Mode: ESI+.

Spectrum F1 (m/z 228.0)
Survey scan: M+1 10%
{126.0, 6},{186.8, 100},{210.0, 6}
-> Reads as inorganic or metal-containing ion. Estimated probability 0.65. Elutes at 25.4 min. CE 35.

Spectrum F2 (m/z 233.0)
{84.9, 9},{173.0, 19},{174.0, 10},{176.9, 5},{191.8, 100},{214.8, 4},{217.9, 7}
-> Reads as inorganic or metal-containing ion. Estimated probability 0.65. Elutes at 26.1 min. CE 35.

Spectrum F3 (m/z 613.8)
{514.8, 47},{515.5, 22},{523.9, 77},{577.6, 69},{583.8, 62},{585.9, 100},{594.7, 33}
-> Reads as inorganic or metal-containing ion. Estimated probability 0.65. The spectrum may be mixed. Elutes at 27.5 min. CE 35.

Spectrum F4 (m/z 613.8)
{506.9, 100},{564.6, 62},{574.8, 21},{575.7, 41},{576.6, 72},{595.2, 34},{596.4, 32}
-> Reads as inorganic or metal-containing ion. Estimated probability 0.65. The spectrum may be mixed. Elutes at 26.2 min. CE 35.

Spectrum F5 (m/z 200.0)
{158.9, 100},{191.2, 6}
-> Reads as inorganic or metal-containing ion. Estimated probability 0.65. Elutes at 26.4 min. CE 35.

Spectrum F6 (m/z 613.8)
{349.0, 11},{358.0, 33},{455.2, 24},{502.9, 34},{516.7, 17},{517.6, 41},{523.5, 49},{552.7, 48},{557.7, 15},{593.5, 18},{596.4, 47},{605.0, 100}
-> Reads as inorganic or metal-containing ion. Estimated probability 0.65. The spectrum may be mixed. Elutes at 26.6 min. CE 35.

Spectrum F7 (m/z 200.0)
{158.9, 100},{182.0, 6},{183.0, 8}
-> Reads as inorganic or metal-containing ion. Estimated probability 0.65. The spectrum may be mixed. Elutes at 27.3 min. CE 35.

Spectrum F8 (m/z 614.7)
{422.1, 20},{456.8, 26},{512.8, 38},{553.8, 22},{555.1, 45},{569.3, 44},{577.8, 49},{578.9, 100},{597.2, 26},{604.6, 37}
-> Reads as inorganic or metal-containing ion. Estimated probability 0.65. Elutes at 25.7 min. CE 35.

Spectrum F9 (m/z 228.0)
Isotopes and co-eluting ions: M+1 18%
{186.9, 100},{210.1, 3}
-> Reads as inorganic or metal-containing ion. Estimated probability 0.65. Elutes at 25.9 min. CE 35.

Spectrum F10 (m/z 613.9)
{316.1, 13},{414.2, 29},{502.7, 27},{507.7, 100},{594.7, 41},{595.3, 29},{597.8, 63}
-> Reads as inorganic or metal-containing ion. Estimated probability 0.65. The spectrum may be mixed. Elutes at 27.1 min. CE 35.

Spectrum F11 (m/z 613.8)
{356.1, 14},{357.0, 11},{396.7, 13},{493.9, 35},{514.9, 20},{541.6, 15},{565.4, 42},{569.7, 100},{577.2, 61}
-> Reads as inorganic or metal-containing ion. Estimated probability 0.65. The spectrum may be mixed. Elutes at 26.8 min. CE 35.

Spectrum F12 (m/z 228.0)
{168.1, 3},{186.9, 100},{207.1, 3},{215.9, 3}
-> Reads as inorganic or metal-containing ion. Estimated probability 0.65. Elutes at 26.3 min. CE 35.

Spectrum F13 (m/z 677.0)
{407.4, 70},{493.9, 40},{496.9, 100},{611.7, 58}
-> Reads as inorganic or metal-containing ion. Estimated probability 0.65. Elutes at 27.4 min. CE 35.

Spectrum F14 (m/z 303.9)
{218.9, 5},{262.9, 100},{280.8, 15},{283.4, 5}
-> Reads as inorganic or metal-containing ion. Estimated probability 0.65. Elutes at 25.4 min. CE 35.

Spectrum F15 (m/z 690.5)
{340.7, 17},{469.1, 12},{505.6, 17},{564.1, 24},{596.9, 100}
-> Reads as inorganic or metal-containing ion. Estimated probability 0.65. Elutes at 27.6 min. CE 35.

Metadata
Listed for the study as a whole: food metagenome, blank sample
Mass spectrometer: LTQ-FT (Thermo Fisher Scientific)
Run details: food: Liquid milk; organism: food metagenome
Study: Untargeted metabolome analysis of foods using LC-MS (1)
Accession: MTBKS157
